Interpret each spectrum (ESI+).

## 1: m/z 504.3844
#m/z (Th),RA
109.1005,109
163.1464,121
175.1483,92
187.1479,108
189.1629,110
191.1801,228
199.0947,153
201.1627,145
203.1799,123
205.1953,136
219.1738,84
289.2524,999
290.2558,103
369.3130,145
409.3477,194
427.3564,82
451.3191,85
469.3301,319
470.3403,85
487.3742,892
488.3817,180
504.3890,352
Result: Low-mass fragments fit 163.1464 C12H19+, 109.1005 C8H13+. tR 627 s.

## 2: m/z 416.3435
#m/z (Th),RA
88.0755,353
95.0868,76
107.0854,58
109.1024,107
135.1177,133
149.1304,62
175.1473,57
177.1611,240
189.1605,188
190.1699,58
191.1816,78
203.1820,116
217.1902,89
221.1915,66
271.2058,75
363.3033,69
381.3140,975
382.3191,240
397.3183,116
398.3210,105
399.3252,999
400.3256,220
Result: Low-mass fragments fit 107.0854 C8H11+, 88.0755 C4H10NO+. tR 616 s.

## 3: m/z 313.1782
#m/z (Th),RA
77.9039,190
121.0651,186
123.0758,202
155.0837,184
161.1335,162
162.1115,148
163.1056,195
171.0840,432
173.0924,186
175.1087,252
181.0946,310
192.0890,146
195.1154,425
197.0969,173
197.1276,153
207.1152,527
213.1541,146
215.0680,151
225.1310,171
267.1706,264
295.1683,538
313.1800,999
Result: Neutral losses: H2O to 295.1683. Low-mass fragments fit 162.1115 C7H16NO3+, 155.0837 C12H11+. tR 607 s.

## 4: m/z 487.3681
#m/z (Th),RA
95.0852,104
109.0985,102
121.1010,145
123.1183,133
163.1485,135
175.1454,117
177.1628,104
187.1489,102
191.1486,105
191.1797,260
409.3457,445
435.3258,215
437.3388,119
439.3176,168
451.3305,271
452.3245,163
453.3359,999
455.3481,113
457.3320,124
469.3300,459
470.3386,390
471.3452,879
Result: Low-mass fragments fit 95.0852 C7H11+. Candidate ion formulas, none certain: C33H47N2O+ (55% of fragment height). tR 608 s.

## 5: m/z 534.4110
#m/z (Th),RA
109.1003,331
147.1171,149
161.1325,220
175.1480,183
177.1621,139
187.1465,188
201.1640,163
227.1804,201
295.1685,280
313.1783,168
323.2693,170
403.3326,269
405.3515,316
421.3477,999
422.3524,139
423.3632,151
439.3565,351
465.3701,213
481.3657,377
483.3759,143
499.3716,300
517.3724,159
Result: Neutral losses: H2O + NH3 to 499.3716. Low-mass fragments fit 109.1003 C8H13+. tR 620 s.

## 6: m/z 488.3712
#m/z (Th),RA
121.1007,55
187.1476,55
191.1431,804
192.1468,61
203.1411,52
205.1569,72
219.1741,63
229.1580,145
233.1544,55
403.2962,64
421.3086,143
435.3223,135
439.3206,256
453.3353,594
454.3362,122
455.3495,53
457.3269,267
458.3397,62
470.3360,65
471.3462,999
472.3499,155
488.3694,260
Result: Likely formula C30H46O4 ([M+NH4]+, ion C30H50NO4+). tR 611 s.

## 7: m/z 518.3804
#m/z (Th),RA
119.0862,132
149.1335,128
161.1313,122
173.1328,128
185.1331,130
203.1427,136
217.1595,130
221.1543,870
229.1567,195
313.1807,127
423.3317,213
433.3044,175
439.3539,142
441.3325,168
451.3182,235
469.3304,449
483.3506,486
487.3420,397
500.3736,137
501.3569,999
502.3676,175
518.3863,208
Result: Ion formula C31H52NO5+; adduct and structure open. This scan alone may not settle the call. tR 610 s.

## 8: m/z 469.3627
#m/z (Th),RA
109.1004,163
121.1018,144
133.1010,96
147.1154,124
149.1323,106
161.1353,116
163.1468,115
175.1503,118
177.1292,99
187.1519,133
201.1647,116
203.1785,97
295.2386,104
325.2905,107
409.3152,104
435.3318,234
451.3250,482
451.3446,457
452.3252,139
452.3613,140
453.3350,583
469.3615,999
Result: Low-mass fragments fit 163.1468 C12H19+, 147.1154 C11H15+, 133.1010 C10H13+, 109.1004 C8H13+. tR 625 s.

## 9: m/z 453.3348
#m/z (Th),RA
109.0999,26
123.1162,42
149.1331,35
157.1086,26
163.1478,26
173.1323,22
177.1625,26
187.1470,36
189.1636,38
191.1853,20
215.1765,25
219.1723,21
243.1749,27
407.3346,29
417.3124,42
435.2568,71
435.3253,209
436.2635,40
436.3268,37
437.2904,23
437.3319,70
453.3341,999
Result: Tentative composition C30H45O3+. tR 613 s.

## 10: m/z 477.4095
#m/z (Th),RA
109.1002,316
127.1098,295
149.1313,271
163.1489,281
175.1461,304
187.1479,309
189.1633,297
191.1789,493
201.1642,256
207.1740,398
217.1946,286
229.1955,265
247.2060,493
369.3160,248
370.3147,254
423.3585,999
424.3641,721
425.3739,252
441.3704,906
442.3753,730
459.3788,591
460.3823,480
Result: Tentative composition C30H54NO3+. What was isolated is the M+1 isotope of that ion. tR 614 s.

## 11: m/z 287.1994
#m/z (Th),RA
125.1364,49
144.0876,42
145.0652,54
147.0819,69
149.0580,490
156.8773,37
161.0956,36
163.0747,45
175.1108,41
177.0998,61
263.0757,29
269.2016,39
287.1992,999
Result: Candidate ion formulas, none certain: C19H27O2+ (43% of fragment height). Top candidate: [M+H]+ of C19H26O2. If C19H27O2+: main product ions: 175.1108 C12H15O+, 163.0747 C10H11O2+, 161.0956 C11H13O+, 149.0580 C9H9O2+. tR 620 s.

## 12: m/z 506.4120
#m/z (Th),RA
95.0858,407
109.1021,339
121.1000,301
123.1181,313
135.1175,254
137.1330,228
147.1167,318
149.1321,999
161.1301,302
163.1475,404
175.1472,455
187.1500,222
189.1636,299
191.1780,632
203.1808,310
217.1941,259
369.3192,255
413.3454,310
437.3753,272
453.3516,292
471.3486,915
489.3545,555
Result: Low-mass fragments fit 163.1475 C12H19+. tR 621 s.

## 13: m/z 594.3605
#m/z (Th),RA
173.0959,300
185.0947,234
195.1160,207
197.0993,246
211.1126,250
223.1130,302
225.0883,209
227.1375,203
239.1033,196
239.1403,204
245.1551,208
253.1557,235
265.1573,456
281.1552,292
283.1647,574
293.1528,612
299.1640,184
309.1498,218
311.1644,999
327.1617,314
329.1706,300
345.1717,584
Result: No confident match or formula. tR 616 s.

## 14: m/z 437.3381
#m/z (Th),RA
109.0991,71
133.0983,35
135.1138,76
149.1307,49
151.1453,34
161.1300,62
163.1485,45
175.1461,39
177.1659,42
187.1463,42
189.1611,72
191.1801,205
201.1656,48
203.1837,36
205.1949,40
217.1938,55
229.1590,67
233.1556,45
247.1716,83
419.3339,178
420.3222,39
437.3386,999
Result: Ion formula C30H45O2+; adduct and structure open. tR 615 s.

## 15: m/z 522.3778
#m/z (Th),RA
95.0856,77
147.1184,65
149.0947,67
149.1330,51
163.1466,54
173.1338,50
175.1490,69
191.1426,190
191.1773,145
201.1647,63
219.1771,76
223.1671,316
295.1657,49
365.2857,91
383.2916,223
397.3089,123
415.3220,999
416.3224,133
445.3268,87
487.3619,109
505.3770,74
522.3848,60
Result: Low-mass fragments fit 163.1466 C12H19+, 95.0856 C7H11+. tR 608 s.

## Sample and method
Source: Euphorbia abdelkuri
Mass spectrometer: maXis
Setting: botanical garden greenhouse
Extract: ethyl acetate then acetonitrile
Material: whole plant, pooled specimens
Method: LC-MS/MS reverse phase C18, ESI positive, qTOF maXis II
Data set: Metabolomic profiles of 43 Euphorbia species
Keywords: Euphorbia, LC-MS
